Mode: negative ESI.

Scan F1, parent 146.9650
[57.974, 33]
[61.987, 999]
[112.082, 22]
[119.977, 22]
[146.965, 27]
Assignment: Likely inorganic or metal-containing ion. Confidence 0.65. Retention 355 s. Energy setting: 30.

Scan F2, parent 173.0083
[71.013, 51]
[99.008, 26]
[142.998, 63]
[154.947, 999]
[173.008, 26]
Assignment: Tentative composition C6H5O6-. The call may need more than this one scan. Much of the strong signal is not assigned to this ion. The spectrum may be mixed. Retention 350 s. Energy setting: 30.

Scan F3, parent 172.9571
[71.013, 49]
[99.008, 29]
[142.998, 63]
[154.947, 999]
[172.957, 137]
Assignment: Likely inorganic or metal-containing ion. Confidence 0.80. Retention 352 s. Energy setting: 30.

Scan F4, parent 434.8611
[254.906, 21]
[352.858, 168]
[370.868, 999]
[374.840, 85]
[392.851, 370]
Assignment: Likely inorganic or metal-containing ion. Confidence 0.80. Retention 354 s. Energy setting: 30.

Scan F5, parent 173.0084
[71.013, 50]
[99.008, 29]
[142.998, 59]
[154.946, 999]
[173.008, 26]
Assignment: Tentative composition C6H5O6-. The call may need more than this one scan. Much of the strong signal is not assigned to this ion. The spectrum may be mixed. Retention 354 s. Energy setting: 30.

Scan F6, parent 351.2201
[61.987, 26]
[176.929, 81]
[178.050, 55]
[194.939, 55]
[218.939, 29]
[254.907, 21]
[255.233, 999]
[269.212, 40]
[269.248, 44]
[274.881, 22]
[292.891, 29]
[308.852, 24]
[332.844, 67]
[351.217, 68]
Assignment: Ranked ion formulas (unconfirmed): C17H35O5S-, score 0.29. Retention 351 s. Energy setting: 30.

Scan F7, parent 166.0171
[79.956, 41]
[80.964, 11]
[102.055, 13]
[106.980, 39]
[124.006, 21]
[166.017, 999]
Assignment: Likely N-Acetyltaurine, CC(=O)NCCS(=O)(=O)O (C4H9NO4S, [M-H]-). Confidence 0.75. Retention 352 s. Energy setting: 30.
Peaks:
80.964 HO3S- (C4H7NO lost)
102.055 C4H8NO2- (O2S lost)
106.980 C2H3O3S- (C2H5NO lost)
124.006 C2H6NO3S- taurine
166.017 precursor
Structure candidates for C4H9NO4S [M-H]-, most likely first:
N-Acetyltaurine, CC(=O)NCCS(=O)(=O)O: 0.75
something else: 0.25

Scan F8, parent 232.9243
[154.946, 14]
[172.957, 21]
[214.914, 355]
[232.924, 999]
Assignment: Likely inorganic or metal-containing ion. Confidence 0.80. Retention 353 s. Energy setting: 30.

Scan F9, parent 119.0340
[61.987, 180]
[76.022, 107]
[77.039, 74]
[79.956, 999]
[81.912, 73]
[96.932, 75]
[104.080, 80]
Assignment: Tentative composition C4H7O4-. This scan alone may not settle the call. Much of the strong signal is not assigned to this ion. Retention 352 s. Energy setting: 30.

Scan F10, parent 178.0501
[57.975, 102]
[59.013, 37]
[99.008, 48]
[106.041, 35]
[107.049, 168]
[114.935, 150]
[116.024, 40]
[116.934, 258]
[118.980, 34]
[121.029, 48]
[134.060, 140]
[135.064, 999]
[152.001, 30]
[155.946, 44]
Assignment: Ion formula C9H8NO3-; adduct and structure open. This scan alone may not settle the call. Much of the strong signal is not assigned to this ion. Retention 354 s. Energy setting: 30.

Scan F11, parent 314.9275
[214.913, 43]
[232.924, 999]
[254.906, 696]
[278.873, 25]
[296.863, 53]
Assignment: Likely inorganic or metal-containing ion. Confidence 0.80. Retention 353 s. Energy setting: 30.

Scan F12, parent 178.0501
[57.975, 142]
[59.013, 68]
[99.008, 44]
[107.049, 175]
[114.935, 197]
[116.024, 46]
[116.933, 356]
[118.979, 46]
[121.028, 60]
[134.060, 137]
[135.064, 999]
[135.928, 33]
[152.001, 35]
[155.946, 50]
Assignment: Ion formula C9H8NO3-; adduct and structure open. This scan alone may not settle the call. Much of the strong signal is not assigned to this ion. Retention 351 s. Energy setting: 30.

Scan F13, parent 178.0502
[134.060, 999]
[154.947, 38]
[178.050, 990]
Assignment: [M-H]- of C9H9NO3; best candidate, uncertain: Hippuric acid, O=C(O)CNC(=O)c1ccccc1. Confidence 0.69. Retention 350 s. Energy setting: 30.
Peaks:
134.060 C8H8NO- (CO2 lost)
178.050 precursor
Structure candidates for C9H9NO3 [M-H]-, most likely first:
Hippuric acid, O=C(O)CNC(=O)c1ccccc1: 0.69
something else: 0.31

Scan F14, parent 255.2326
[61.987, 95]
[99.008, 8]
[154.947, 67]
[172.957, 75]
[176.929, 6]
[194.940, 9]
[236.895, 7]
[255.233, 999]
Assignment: Ion formula C16H31O2-; adduct and structure open. This scan alone may not settle the call. Retention 351 s. Energy setting: 30.

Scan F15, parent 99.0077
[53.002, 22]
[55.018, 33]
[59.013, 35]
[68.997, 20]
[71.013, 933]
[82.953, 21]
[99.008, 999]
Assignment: C4H3O3-; most likely C4H4O3 as [M-H]-. No structure assigned. Confidence 0.84. Retention 350 s. Energy setting: 30.
Peaks:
71.013 C3H3O2- (CO lost)
99.008 precursor
Structure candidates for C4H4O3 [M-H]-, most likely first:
2-(hydroxymethylidene)propanedial, O=CC(C=O)=CO: 0.17
something else: 0.83

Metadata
Source: Mus musculus
Instrument: Thermo Q Exactive HF-X Orbitrap
Preparation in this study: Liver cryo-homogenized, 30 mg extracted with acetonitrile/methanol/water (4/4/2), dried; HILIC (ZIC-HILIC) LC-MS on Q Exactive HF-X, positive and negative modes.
Method: HILIC negative mode
Extract: acetonitrile/methanol/water 4/4/2
Treatment: fed (control)
Genotype: wild type
Material: Liver
Study: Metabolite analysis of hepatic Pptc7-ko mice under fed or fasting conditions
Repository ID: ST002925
